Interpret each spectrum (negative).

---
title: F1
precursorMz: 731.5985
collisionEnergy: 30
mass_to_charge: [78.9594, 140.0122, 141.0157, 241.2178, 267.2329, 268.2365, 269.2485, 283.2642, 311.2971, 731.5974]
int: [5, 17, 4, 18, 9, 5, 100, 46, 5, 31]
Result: A weak lead: PE-Cer 39:1;O2, C41H83N2O6P, [M-H]-. What was isolated is the M+2 isotope of that ion. Retention 16.3 min.

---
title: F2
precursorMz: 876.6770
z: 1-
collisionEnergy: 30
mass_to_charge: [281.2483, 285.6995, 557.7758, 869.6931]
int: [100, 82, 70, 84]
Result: Composition C48H94NO12-; not identified further. A better scan would help confirm this. Some main peaks are unassigned, so the spectrum may be mixed. Retention 16.3 min.

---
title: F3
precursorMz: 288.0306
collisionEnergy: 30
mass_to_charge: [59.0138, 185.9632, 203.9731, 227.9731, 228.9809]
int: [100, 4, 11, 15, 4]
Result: Tentative formulas, best first: C11H12Cl2N3O2- (score 0.79, explains 95%). If right, neutral C11H13Cl2N3O2, [M-H]-. Under C11H12Cl2N3O2-: fragments: 227.9731 C8H4Cl2N3O-, 203.9731 C6H4Cl2N3O-, 59.0138 C2H3O2-. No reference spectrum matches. The spectrum may be mixed. Retention 16.3 min.

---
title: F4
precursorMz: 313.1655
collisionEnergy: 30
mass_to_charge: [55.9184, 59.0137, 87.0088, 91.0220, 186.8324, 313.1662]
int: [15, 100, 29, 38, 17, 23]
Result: Best ion formula, uncertain: C16H25O6-. The spectrum may be mixed. Retention 16.4 min.
Fragment ions: 313.1662 C16H25O6- precursor; 87.0088 C3H3O3-; 59.0137 C2H3O2-

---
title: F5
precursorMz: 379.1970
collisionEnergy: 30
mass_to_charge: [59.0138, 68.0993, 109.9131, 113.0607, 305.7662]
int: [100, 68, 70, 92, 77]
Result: Best ion formula, uncertain: C17H31O9-. A better scan would help confirm this. Some main peaks are unassigned, so the spectrum may be mixed. Retention 16.3 min.

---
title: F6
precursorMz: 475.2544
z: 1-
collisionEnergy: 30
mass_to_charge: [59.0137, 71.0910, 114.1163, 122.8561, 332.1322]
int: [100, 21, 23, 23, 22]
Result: Best ion formula, uncertain: C23H39O10-. A better scan would help confirm this. The spectrum may be mixed. Retention 16.3 min.
Fragment ions: 59.0137 C2H3O2-

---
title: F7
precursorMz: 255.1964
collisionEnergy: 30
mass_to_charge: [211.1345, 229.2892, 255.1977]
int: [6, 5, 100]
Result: Composition C15H27O3-; not identified further. A better scan would help confirm this. The spectrum may be mixed. Retention 16.3 min.
Fragment ions: 255.1977 C15H27O3- precursor; 211.1345 C12H19O3-

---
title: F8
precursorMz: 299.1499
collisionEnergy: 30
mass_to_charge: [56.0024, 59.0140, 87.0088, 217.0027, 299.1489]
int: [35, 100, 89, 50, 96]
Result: Best ion formula, uncertain: C15H23O6-. A better scan would help confirm this. The spectrum may be mixed. Retention 16.3 min.
Fragment ions: 299.1489 C15H23O6- precursor; 87.0088 C3H3O3-; 59.0140 C2H3O2-

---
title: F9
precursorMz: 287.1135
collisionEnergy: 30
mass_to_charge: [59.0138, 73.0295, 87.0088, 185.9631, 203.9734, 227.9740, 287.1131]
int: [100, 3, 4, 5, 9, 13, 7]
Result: Best ion formula, uncertain: C13H19O7-. The spectrum may be mixed. Retention 16.3 min.
Fragment ions: 287.1131 C13H19O7- precursor; 59.0138 C2H3O2-

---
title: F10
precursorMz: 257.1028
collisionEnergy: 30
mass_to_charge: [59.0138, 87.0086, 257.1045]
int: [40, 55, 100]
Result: Ion C12H17O6-, likely [M-H]- of C12H18O6; structure open. A better scan would help confirm this. The spectrum may be mixed. Retention 16.4 min.
Fragment ions: 257.1045 C12H17O6- precursor; 87.0086 C3H3O3-; 59.0138 C2H3O2-

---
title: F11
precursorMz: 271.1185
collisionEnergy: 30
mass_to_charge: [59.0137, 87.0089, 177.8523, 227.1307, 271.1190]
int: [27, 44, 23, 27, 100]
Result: Best ion formula, uncertain: C13H19O6-. The spectrum may be mixed. Retention 16.3 min.
Fragment ions: 271.1190 C13H19O6- precursor; 87.0089 C3H3O3-; 59.0137 C2H3O2-

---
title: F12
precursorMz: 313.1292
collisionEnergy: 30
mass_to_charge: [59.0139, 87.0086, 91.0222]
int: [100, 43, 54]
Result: Best ion formula, uncertain: C15H21O7-. Another ion of the same compound would help confirm this. The spectrum may be mixed. Retention 16.3 min.
Fragment ions: 87.0086 C3H3O3-; 59.0139 C2H3O2-

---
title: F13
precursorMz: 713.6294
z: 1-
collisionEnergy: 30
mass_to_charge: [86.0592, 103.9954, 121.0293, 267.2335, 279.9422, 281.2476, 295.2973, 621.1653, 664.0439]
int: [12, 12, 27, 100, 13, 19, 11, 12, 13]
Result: Tentative formulas, best first: C43H85O7- (score 0.72, explains 38%). Under C43H85O7-: assigned ions: 281.2476 C18H33O2-, 267.2335 C17H31O2-, 121.0293 C7H5O2-. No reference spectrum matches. Retention 16.3 min.

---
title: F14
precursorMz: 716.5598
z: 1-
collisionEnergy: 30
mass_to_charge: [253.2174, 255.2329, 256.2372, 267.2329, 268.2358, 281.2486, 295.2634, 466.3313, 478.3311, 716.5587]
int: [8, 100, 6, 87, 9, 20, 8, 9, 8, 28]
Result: A weak lead: PC O-32:1, C40H80NO7P, [M-H]-. Retention 16.3 min.
Fragment ions: 716.5587 C40H79NO7P- precursor; 478.3311 C24H49NO6P-; 466.3313 C23H49NO6P-; 295.2634 C19H35O2-; 281.2486 C18H33O2-; 267.2329 C17H31O2-; 255.2329 C16H31O2-; 253.2174 C16H29O2-

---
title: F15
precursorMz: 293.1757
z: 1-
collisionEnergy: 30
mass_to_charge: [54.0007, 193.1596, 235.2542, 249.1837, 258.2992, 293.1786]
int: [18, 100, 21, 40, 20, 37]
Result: Ion C17H25O4-, likely [M-H]- of C17H26O4; structure open. Retention 16.4 min.
Fragment ions: 293.1786 C17H25O4- precursor; 193.1596 C13H21O-
Structure candidates for C17H26O4 [M-H]-, most likely first: CC(C(=O)O)C(=O)OC1(C(C)C)C2CC3CC(C2)CC1C3, p=0.09; CC(C(=O)O)C(=O)OC1(C(C)C)CC2CC1C1CCCC21, p=0.05; none of these, p=0.86

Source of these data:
MS platform: Thermo Orbitrap ID-X Tribrid
Method: negative mode lipidomics, C18
Run type: pooled QC
Sample: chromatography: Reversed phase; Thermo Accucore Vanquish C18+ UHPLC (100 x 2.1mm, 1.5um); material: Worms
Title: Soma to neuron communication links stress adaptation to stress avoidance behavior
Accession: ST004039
